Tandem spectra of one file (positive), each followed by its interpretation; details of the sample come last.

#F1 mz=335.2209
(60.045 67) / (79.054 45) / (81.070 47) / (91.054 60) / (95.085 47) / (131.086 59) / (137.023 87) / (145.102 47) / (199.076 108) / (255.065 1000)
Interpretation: The ion is C20H31O4+. Much of the strong signal is not assigned to this ion. Observed at 349 s.

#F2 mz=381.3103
(55.054 138) "C4H7+" / (67.054 183) "C5H7+" / (69.070 107) "C5H9+" / (72.081 887) "C4H10N+" / (79.054 140) "C6H7+" / (81.070 178) "C6H9+" / (93.070 168) "C7H9+" / (113.059 131) "C6H9O2+" / (363.298 579) / (381.311 1000) "precursor"
Interpretation: Likely formula C22H40N2O3 ([M+H]+, ion C22H41N2O3+). Observed at 348 s.
Ranked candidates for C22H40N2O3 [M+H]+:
CCCCCC(O)C=CC1CCC(=O)C1CCCCC(=O)NCCCCN (in silico) 0.10
other 0.90

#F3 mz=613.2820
(126.022 573) "C2H8NO3S+" / (159.117 147) "C12H15+" / (208.064 137) "C7H14NO4S+" / (209.133 151) "C16H17+" / (319.241 142) / (337.253 306) / (462.266 1000) / (480.277 616) / (498.291 327) "C23H48NO6S2+" / (516.297 187) "C26H46NO7S+ (H3NO3S lost)"
Interpretation: The ion is C26H49N2O10S2+. Class: Steroids and steroid derivatives. Observed at 351 s.

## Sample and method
Organism or sample type: Mus musculus
MS platform: Q Exactive
Extract: 70% methanol
Material: cecum
Data set: BAAT knockout mouse metabolome
